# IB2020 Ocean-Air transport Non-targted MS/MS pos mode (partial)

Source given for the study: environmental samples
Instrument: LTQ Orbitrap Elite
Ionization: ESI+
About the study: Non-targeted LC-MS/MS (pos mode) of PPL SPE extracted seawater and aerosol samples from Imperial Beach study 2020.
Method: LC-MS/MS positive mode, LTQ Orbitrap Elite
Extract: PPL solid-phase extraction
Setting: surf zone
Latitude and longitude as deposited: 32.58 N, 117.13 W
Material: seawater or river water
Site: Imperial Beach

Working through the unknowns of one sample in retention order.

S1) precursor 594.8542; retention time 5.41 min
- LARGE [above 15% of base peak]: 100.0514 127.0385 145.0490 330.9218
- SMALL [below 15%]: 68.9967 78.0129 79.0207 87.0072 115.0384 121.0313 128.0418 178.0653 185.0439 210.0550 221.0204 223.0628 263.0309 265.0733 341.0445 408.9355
Fragments with one fitting formula: 145.0490 C6H9O4+, 127.0385 C6H7O3+. Formula: undetermined. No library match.

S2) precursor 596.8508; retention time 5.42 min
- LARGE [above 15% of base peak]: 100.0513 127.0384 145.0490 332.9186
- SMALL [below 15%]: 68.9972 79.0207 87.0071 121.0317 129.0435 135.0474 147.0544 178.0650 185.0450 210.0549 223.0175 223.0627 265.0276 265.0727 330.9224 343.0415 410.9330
Fragments with one fitting formula: 145.0490 C6H9O4+, 127.0384 C6H7O3+. Formula: undetermined. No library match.

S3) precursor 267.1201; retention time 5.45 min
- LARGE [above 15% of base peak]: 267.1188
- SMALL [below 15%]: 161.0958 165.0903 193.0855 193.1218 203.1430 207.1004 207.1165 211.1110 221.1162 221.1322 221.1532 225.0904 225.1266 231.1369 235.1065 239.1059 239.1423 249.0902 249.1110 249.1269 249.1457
Best ion formula, uncertain: C12H20NaO5+. This ion alone may not settle the call.

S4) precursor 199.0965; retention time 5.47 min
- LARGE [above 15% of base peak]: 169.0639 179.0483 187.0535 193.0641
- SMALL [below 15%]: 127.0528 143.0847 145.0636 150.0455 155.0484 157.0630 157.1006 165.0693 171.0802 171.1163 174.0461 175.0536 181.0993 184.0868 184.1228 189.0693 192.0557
Composition C10H15O4+; not identified further. This scan alone may not settle the call.

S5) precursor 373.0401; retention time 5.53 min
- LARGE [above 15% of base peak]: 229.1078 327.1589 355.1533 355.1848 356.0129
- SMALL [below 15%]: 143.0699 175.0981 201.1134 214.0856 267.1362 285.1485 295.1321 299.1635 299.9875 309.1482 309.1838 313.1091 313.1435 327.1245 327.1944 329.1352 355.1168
Precursor loses NH3 to 356.0129. Fragments with one fitting formula: 143.0699 C7H11O3+. Ranked ion formulas (unconfirmed): C11H15N2NaO9P+ 0.38; C18H14ClN2O3S+ 0.11. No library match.

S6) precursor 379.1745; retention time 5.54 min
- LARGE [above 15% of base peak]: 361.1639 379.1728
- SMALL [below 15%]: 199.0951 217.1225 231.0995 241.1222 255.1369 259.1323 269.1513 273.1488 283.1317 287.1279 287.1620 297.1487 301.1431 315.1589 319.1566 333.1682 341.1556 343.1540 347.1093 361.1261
C20H27O7+; most likely C20H26O7 as [M+H]+. No structure assigned.

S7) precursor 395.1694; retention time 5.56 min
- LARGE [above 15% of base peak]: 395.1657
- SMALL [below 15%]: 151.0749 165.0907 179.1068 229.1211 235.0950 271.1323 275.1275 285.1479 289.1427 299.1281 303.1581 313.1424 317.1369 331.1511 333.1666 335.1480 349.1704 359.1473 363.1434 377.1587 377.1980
Precursor loses 2 H2O to 359.1473, C2H4O2 to 335.1480, CH2O2 + H2O to 331.1511. Fragments with one fitting formula: 165.0907 C10H13O2+, 151.0749 C9H11O2+. Formula: undetermined. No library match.

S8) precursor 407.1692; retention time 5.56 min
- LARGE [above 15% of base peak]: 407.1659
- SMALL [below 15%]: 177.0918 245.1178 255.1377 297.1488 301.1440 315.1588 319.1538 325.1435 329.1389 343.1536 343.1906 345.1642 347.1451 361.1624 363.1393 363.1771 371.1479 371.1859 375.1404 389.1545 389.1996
Composition C21H27O8+; not identified further. This scan alone may not settle the call.

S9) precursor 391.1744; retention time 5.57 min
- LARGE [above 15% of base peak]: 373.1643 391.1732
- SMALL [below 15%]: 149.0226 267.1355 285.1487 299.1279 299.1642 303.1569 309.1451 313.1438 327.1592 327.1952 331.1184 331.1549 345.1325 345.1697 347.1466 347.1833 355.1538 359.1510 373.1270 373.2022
Composition C21H27O7+; not identified further. This scan alone may not settle the call.

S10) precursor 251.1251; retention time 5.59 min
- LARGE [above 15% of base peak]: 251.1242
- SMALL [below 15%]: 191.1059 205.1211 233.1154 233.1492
C12H20NaO4+; most likely C12H20O4 as [M+Na]+. No structure assigned.

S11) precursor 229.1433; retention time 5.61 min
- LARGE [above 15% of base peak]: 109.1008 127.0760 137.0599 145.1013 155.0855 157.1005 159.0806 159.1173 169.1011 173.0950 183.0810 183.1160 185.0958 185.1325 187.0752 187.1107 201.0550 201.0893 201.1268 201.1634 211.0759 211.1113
Best ion formula, uncertain: C12H21O4+. This ion alone may not settle the call.

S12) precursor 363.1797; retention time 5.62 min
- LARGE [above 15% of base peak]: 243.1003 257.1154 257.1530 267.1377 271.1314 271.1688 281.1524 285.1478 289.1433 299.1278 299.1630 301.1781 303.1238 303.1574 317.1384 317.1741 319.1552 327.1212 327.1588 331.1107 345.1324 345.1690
Precursor loses CH2O2 to 317.1741, C2H4O2 to 303.1574, CH2O2 + H2O to 299.1630. Formula: undetermined. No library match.

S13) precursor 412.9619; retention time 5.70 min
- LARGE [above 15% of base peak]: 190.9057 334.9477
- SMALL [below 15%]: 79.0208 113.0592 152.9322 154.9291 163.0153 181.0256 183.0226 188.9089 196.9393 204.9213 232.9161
Likely inorganic or metal-containing ion.

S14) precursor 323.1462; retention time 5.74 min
- LARGE [above 15% of base peak]: 323.1456 [C15H24NaO6+ precursor]
- SMALL [below 15%]: 175.1113 [C12H15O+] 199.1114 [C14H15O+] 203.1059 [C13H15O2+] 207.1006 [C12H15O3+] 217.1224 231.1013 [C14H15O3+] 231.1375 [C15H19O2+] 245.1162 [C15H17O3+] 249.1479 [C15H21O3+] 259.1319 259.1693 263.1246 [C13H20NaO4+] 263.1651 277.1400 [C14H22NaO4+] 287.1301 287.1601 291.1231 295.1343 295.1696 305.1376 305.1742
Best ion formula, uncertain: C15H24NaO6+.

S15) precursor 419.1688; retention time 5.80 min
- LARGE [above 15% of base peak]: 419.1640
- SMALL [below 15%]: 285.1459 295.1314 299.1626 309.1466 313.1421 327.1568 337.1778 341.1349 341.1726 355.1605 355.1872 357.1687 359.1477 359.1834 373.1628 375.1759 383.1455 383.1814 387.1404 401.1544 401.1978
Precursor loses CH4O to 387.1404, 2 H2O to 383.1455, CH2O2 to 373.1628. Formula: undetermined. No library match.

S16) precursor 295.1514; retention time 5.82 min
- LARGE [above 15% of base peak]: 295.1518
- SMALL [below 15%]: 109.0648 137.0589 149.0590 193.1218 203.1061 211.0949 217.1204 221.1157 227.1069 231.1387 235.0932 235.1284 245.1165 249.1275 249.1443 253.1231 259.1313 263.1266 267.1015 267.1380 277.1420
C14H24NaO5+; most likely C14H24O5 as [M+Na]+. No structure assigned.

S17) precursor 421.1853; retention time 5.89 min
- LARGE [above 15% of base peak]: 421.1843 [C22H29O8+ precursor]
- SMALL [below 15%]: 163.0749 [C10H11O2+] 283.1321 [C18H19O3+] 297.1486 311.1640 315.1578 [C19H23O4+] 329.1371 [C19H21O5+] 329.1738 [C20H25O4+] 339.1574 [C21H23O4+] 343.1525 [C20H23O5+] 357.1680 [C21H25O5+] 357.2051 359.1833 [C21H27O5+] 361.1645 375.1387 375.1801 377.1530 377.1924 385.1622 [C22H25O6+] 385.2023 389.1166 403.1728 [C22H27O7+]
C22H29O8+; most likely C22H28O8 as [M+H]+. No structure assigned.

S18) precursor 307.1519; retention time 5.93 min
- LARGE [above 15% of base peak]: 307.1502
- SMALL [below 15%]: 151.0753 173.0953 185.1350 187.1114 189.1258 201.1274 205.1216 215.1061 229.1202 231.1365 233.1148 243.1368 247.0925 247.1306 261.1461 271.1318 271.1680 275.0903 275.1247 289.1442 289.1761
Precursor loses CH4O to 275.1247, CH2O2 to 261.1461, C2H4O2 to 247.1306. Formula: undetermined. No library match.

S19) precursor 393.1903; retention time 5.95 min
- LARGE [above 15% of base peak]: 393.1891 [C21H29O7+ precursor]
- SMALL [below 15%]: 135.0798 [C9H11O+] 177.0903 [C11H13O2+] 231.1377 [C15H19O2+] 269.1522 [C18H21O2+] 273.1475 [C17H21O3+] 283.1681 [C19H23O2+] 301.1409 [C18H21O4+] 311.1588 315.1570 [C19H23O4+] 329.1373 [C19H21O5+] 329.1735 [C20H25O4+] 333.1311 [C18H21O6+] 333.1662 347.1490 347.1852 349.1604 357.1297 357.1684 [C21H25O5+] 361.1252 375.1314 375.1790 [C21H27O6+]
C21H29O7+; most likely C21H28O7 as [M+H]+. No structure assigned.

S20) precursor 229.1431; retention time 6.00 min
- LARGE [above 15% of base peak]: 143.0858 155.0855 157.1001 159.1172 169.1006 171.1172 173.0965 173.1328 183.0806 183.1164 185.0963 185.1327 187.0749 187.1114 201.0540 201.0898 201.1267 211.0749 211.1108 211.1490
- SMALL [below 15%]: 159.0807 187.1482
Composition C12H21O4+; not identified further. This scan alone may not settle the call.

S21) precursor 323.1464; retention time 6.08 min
- LARGE [above 15% of base peak]: 323.1454 [C15H24NaO6+ precursor]
- SMALL [below 15%]: 139.0359 [C5H8NaO3+] 179.1055 [C11H15O2+] 193.1218 [C12H17O2+] 207.0989 [C10H16NaO3+] 217.1204 [C14H17O2+] 231.1005 [C14H15O3+] 231.1369 [C15H19O2+] 235.1318 [C14H19O3+] 239.0869 [C10H16NaO5+] 245.1156 [C15H17O3+] 249.1086 [C12H18NaO4+] 259.1317 259.1682 263.1252 277.1387 [C14H22NaO4+] 277.1796 287.1252 287.1619 305.1360 305.1734 305.2056
Composition C15H24NaO6+; not identified further.

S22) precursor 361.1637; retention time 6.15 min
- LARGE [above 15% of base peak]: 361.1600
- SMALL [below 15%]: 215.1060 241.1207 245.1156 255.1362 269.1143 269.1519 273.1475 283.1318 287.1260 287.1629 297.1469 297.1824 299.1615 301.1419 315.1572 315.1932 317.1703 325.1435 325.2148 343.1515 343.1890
Precursor loses H2O to 343.1515, CH2O2 to 315.1572, C2H4O2 to 301.1419, CH2O2 + H2O to 297.1469. Formula: undetermined. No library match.
